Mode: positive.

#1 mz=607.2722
59.0493 [11] [C3H7O+] 71.0490 [8] [C4H7O+] 85.0283 [69] [C4H5O2+] 95.0490 [7] [C6H7O+] 97.0283 [16] [C5H5O2+] 99.0440 [19] [C5H7O2+] 103.0389 [100] [C4H7O3+] 107.0490 [39] [C7H7O+] 107.0850 [9] [C8H11+] 109.0285 [16] [C6H5O2+] 109.0645 [9] [C7H9O+] 123.0799 [8] [C8H11O+] 125.0956 [9] [C8H13O+] 127.0388 [99] [C6H7O3+] 145.0494 [95] [C6H9O4+] 147.0797 [8] [C10H11O+] 163.0600 [56] [C6H11O5+] 167.0692 [8] [C9H11O3+] 169.0486 [7] [C8H9O4+] 173.0588 [9] [C11H9O2+] 184.0723 [8] 187.1109 [9] [C13H15O+] 247.0803 [16] [C10H15O7+] 307.1007 [9] 349.1784 [10] [C23H25O3+] 373.1789 [10] 391.1888 [8] 589.3036 [9]
Best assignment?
C31H43O12+; most likely C31H42O12 as [M+H]+. No structure assigned. Retention 4.3 min.
Chance of each structure for C31H42O12 [M+H]+: 0.13 CC(O)(CC(=O)O)CC(=O)OCC1OC(OC(CCCCc2ccc(O)cc2)CCc2ccc(O)cc2)C(O)C(O)C1O (in silico) | 0.87 something else

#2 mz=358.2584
71.0490 [14] [C4H7O+] 81.0699 [19] [C6H9+] 93.0699 [15] [C7H9+] 95.0492 [14] [C6H7O+] 95.0854 [20] [C7H11+] 97.0648 [13] [C6H9O+] 99.0440 [21] [C5H7O2+] 107.0854 [17] [C8H11+] 109.0648 [16] [C7H9O+] 111.0801 [12] [C7H11O+] 119.0851 [12] [C9H11+] 123.0802 [15] [C8H11O+] 125.0594 [11] [C7H9O2+] 125.0963 [16] [C8H13O+] 127.1116 [15] [C8H15O+] 135.0800 [13] [C9H11O+] 137.0598 [23] [C8H9O2+] 153.0910 [14] [C9H13O2+] 155.1066 [18] [C9H15O2+] 163.1117 [14] [C11H15O+] 177.0546 [21] [C10H9O3+] 209.1170 [97] 254.2109 [21] [C15H28NO2+] 277.1794 [20] [C17H25O3+ loss of C2H11NO2] 295.1901 [100] [C17H27O4+ loss of C2H9NO] 328.1261 [13] 340.1280 [14] 358.2608 [28] [C19H36NO5+ precursor]
Annotation?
The ion is C19H36NO5+. This scan alone may not settle the call. Retention 4.3 min.

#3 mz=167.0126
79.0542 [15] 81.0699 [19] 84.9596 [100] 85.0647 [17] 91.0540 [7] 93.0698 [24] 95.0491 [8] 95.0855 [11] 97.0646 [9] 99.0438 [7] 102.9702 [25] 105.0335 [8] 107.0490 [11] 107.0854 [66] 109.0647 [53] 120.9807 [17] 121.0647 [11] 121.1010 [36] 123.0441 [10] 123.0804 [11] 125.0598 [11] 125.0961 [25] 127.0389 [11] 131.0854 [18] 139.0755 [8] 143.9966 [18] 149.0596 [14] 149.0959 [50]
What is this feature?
Reads as calcium adduct ion (CaC5H7N2O2+). Retention 4.3 min.

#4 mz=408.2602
83.0854 [41] [C6H11+] 85.0647 [16] [C5H9O+] 93.0699 [16] [C7H9+] 95.0491 [15] [C6H7O+] 95.0854 [14] [C7H11+] 97.1011 [23] [C7H13+] 99.0440 [26] [C5H7O2+] 107.0854 [24] [C8H11+] 109.0648 [16] [C7H9O+] 111.0804 [32] [C7H11O+] 123.0803 [19] [C8H11O+] 125.0960 [57] [C8H13O+] 129.0907 [14] [C7H13O2+] 135.0804 [16] [C9H11O+] 153.0909 [14] [C9H13O2+] 165.0906 [18] [C10H13O2+] 175.0967 [41] [C8H15O4+] 185.1148 [60] 189.1118 [24] [C9H17O4+] 203.1273 [29] [C10H19O4+] 213.1117 [22] [C11H17O4+] 217.1427 [28] [C11H21O4+] 227.1268 [19] 231.1218 [31] [C11H19O5+] 245.1377 [43] [C12H21O5+] 265.0811 [40] 355.2126 [23] 373.2221 [100] [C19H33O7+ loss of H2O + NH3]
What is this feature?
C19H38NO8+; most likely C19H34O8 as [M+NH4]+. No structure assigned. This scan alone may not settle the call. Retention 4.4 min.

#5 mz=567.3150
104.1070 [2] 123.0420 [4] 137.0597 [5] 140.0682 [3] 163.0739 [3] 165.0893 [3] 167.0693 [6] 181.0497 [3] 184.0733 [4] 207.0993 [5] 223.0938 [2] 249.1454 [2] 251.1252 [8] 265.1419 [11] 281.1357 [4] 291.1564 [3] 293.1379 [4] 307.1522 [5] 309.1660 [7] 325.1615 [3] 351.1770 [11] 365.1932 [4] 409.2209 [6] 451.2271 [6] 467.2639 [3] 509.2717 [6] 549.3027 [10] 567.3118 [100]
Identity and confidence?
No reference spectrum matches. Ranked ion formulas (unconfirmed): C29H44N4NaO6+ (95% of fragment height). Low-mass fragments fit 137.0597 C8H9O2+, 104.1070 C5H14NO+. Possible markers: 104.1070 (choline). Retention 4.2 min.

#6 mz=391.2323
55.0545 [11] [C4H7+] 57.0701 [10] [C4H9+] 69.0699 [6] [C5H9+] 71.0855 [15] [C5H11+] 79.0541 [5] [C6H7+] 83.0854 [34] [C6H11+] 97.1011 [20] [C7H13+] 99.0440 [5] [C5H7O2+] 107.0855 [8] [C8H11+] 111.0803 [21] [C7H11O+] 125.0960 [27] [C8H13O+] 129.0908 [11] [C7H13O2+] 139.0752 [5] [C8H11O2+] 143.1064 [5] [C8H15O2+] 149.0232 [100] [C8H5O3+] 157.0858 [9] [C8H13O3+] 167.0337 [13] [C8H7O4+] 175.0963 [31] [C8H15O4+] 189.1120 [16] [C9H17O4+] 203.1274 [16] [C10H19O4+] 213.1117 [13] [C11H17O4+] 217.1430 [21] [C11H21O4+] 227.1273 [11] [C12H19O4+] 231.1221 [19] [C11H19O5+] 245.1377 [22] [C12H21O5+] 355.2111 [14] [C19H31O6+ loss of 2 H2O] 373.2243 [37] 374.2282 [6]
What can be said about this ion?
Tentative composition C19H35O8+. Retention 4.4 min.

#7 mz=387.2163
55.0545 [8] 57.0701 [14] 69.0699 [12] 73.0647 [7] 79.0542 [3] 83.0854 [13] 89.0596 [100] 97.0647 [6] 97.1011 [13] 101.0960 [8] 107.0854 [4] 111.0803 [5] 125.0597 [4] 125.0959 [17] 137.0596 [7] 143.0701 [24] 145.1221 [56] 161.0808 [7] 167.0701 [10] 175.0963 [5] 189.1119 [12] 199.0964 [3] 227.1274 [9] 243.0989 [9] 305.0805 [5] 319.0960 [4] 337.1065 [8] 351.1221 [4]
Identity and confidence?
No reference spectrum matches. Ranked ion formulas (unconfirmed): C23H31O5+ (92% of fragment height). If C23H31O5+: peaks explained: 227.1274 C12H19O4+, 189.1119 C9H17O4+, 175.0963 C8H15O4+, 167.0701 C9H11O3+, 161.0808 C7H13O4+, 145.1221 C8H17O2+, 143.0701 C7H11O3+, 137.0596 C8H9O2+, 125.0959 C8H13O+, 111.0803 C7H11O+, 101.0960 C6H13O+, 97.1011 C7H13+, 97.0647 C6H9O+, 83.0854 C6H11+, 73.0647 C4H9O+, 69.0699 C5H9+, 57.0701 C4H9+, 55.0545 C4H7+. Retention 4.3 min.

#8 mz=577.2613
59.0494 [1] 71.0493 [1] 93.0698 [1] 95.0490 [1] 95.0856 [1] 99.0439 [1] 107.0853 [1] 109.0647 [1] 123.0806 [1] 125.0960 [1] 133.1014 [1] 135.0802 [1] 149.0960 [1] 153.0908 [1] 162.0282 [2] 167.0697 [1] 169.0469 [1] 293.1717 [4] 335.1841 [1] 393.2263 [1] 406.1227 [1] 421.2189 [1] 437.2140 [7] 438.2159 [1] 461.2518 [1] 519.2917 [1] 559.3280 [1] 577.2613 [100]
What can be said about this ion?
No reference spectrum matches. Ranked ion formulas (unconfirmed): C28H42NaO11+ (87% of fragment height). Low-mass fragments fit 149.0960 C10H13O+, 135.0802 C9H11O+, 133.1014 C10H13+, 125.0960 C8H13O+, 123.0806 C8H11O+, 109.0647 C7H9O+, 107.0853 C8H11+, 99.0439 C5H7O2+, 95.0856 C7H11+, 95.0490 C6H7O+, 93.0698 C7H9+, 71.0493 C4H7O+, 59.0494 C3H7O+. Retention 4.3 min.

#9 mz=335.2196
58.0654 [6] 71.0491 [5] [C4H7O+] 81.0698 [6] [C6H9+] 85.0646 [6] [C5H9O+] 91.0541 [6] [C7H7+] 93.0698 [6] [C7H9+] 95.0855 [10] [C7H11+] 97.0647 [10] [C6H9O+] 99.0440 [6] [C5H7O2+] 107.0854 [7] [C8H11+] 109.0646 [6] [C7H9O+] 109.1011 [5] [C8H13+] 111.0803 [5] [C7H11O+] 119.0854 [5] [C9H11+] 121.1010 [5] [C9H13+] 123.0804 [8] [C8H11O+] 125.0960 [14] [C8H13O+] 133.1010 [5] [C10H13+] 135.0803 [6] [C9H11O+] 137.0961 [5] [C9H13O+] 149.0958 [6] [C10H13O+] 151.1115 [7] [C10H15O+] 155.1065 [8] [C9H15O2+] 181.1587 [5] [C12H21O+] 277.1770 [53] [C15H26NaO3+ loss of C3H6O] 317.1736 [6] 317.2108 [12] 335.2198 [100] [C18H32NaO4+ precursor]
What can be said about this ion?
Tentative composition C18H32NaO4+. The call may need more than this one scan. Retention 4.4 min.

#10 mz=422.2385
69.0699 [13] [C5H9+] 71.0492 [11] [C4H7O+] 81.0698 [11] [C6H9+] 83.0854 [21] [C6H11+] 85.0647 [10] [C5H9O+] 93.0697 [11] [C7H9+] 95.0490 [11] [C6H7O+] 97.0647 [11] [C6H9O+] 97.1011 [16] [C7H13+] 99.0440 [13] [C5H7O2+] 107.0853 [15] [C8H11+] 111.0803 [22] [C7H11O+] 123.0415 [76] 125.0595 [10] [C7H9O2+] 125.0960 [36] [C8H13O+] 143.0701 [32] [C7H11O3+] 161.0807 [11] [C7H13O4+] 175.0964 [31] [C8H15O4+] 189.1120 [29] [C9H17O4+] 199.0963 [25] [C10H15O4+] 213.1118 [70] [C11H17O4+] 217.1065 [43] [C10H17O5+] 227.1274 [76] [C12H19O4+] 231.1222 [29] [C11H19O5+] 245.1379 [52] [C12H21O5+] 369.1908 [13] [C19H29O7+ loss of 2 H2O + NH3] 387.2007 [100] [C19H31O8+ loss of H2O + NH3] 388.2049 [14]
What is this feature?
Tentative composition C19H36NO9+. Retention 4.3 min.

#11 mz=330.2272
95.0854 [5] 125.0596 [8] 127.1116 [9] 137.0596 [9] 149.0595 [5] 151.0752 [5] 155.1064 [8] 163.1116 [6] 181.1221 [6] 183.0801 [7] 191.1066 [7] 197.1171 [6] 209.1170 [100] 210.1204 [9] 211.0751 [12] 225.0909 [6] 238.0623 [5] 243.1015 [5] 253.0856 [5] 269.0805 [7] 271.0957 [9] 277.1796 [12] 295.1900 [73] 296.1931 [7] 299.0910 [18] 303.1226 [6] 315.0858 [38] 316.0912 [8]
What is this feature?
C17H32NO5+; most likely C17H28O5 as [M+NH4]+. No structure assigned. Some main peaks are unassigned, so the spectrum may be mixed. Retention 4.3 min.

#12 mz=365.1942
85.0647 [3] [C5H9O+] 91.0540 [5] [C7H7+] 95.0491 [4] [C6H7O+] 95.0854 [3] [C7H11+] 99.0439 [9] [C5H7O2+] 107.0490 [18] [C7H7O+] 107.0854 [5] [C8H11+] 109.0647 [5] [C7H9O+] 111.0802 [3] [C7H11O+] 119.0854 [4] [C9H11+] 123.0416 [5] [C5H8NaO2+] 123.0802 [5] [C8H11O+] 131.0490 [3] [C9H7O+] 135.0803 [4] [C9H11O+] 137.0957 [3] [C9H13O+] 149.0961 [4] [C10H13O+] 163.0733 [4] [C8H12NaO2+] 165.0905 [4] [C10H13O2+] 167.0694 [5] [C9H11O3+] 173.0596 [11] [C11H9O2+] 183.1017 [3] [C10H15O3+] 209.1151 [6] [C10H18NaO3+] 249.1456 [4] [C13H22NaO3+] 265.1413 [4] [C13H22NaO4+] 305.1716 [3] [C16H26NaO4+ loss of C2H4O2] 329.1736 [3] 347.1835 [9] [C18H28NaO5+ loss of H2O] 365.1925 [100] [C18H30NaO6+ precursor]
Which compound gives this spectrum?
Tentative composition C18H30NaO6+. This scan alone may not settle the call. Retention 4.3 min.

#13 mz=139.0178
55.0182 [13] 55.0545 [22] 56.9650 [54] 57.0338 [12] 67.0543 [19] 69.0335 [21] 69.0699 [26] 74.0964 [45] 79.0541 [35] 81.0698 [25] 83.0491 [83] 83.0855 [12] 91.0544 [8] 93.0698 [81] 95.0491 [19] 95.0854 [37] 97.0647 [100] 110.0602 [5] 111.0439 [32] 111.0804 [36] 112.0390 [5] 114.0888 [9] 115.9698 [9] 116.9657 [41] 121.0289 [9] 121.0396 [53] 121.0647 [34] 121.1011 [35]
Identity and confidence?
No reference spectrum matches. No formula scored well. Low-mass fragments fit 57.0338 C3H5O+, 55.0545 C4H7+. Retention 4.3 min.

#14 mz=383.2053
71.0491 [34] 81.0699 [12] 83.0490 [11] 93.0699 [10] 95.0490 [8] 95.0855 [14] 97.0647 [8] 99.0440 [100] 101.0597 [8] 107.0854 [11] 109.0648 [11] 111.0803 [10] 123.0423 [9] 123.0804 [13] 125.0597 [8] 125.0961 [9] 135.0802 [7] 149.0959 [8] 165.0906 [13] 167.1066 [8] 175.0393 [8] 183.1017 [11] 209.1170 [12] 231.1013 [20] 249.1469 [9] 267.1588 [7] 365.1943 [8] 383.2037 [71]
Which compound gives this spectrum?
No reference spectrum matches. Ranked ion formulas (unconfirmed): C20H31O7+ (86% of fragment height). If C20H31O7+: fragments: 267.1588 C15H23O4+, 209.1170 C12H17O3+, 183.1017 C10H15O3+, 175.0393 C10H7O3+, 167.1066 C10H15O2+, 165.0906 C10H13O2+, 149.0959 C10H13O+, 135.0802 C9H11O+, 125.0961 C8H13O+, 125.0597 C7H9O2+, 123.0804 C8H11O+, 111.0803 C7H11O+, 109.0648 C7H9O+, 107.0854 C8H11+, 101.0597 C5H9O2+, 99.0440 C5H7O2+, 97.0647 C6H9O+, 95.0855 C7H11+, 95.0490 C6H7O+, 93.0699 C7H9+, 83.0490 C5H7O+, 81.0699 C6H9+, 71.0491 C4H7O+. Retention 4.4 min.

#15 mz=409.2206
59.0493 [7] [C3H7O+] 71.0491 [7] [C4H7O+] 81.0698 [6] [C6H9+] 83.0491 [7] [C5H7O+] 85.0646 [7] [C5H9O+] 93.0699 [8] [C7H9+] 95.0490 [7] [C6H7O+] 95.0855 [7] [C7H11+] 97.0648 [8] [C6H9O+] 99.0440 [13] [C5H7O2+] 107.0855 [11] [C8H11+] 109.0647 [10] [C7H9O+] 109.1012 [6] [C8H13+] 121.1011 [6] [C9H13+] 123.0433 [7] [C7H7O2+] 123.0803 [11] [C8H11O+] 125.0959 [12] [C8H13O+] 127.0751 [7] [C7H11O2+] 133.1009 [6] [C10H13+] 135.0803 [7] [C9H11O+] 137.0960 [6] [C9H13O+] 145.1010 [5] [C11H13+] 149.0960 [7] [C10H13O+] 153.0907 [7] [C9H13O2+] 165.0907 [10] [C10H13O2+] 293.1359 [6] [C14H22NaO5+] 391.2078 [11] [C20H32NaO6+ loss of H2O] 409.2184 [100] [C20H34NaO7+ precursor]
What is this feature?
C20H34NaO7+; most likely C20H34O7 as [M+Na]+. No structure assigned. Retention 4.2 min.

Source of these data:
Source given for the study: built environment
Instrument: Q Exactive
Preparation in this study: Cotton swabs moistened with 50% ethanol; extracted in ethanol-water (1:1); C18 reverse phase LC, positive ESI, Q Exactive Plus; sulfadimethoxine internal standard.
Extract: 50% ethanol
Material: plastic surface swab
Surface location: counter top
Method: C18 positive ESI Q Exactive Plus
Setting: office building
Data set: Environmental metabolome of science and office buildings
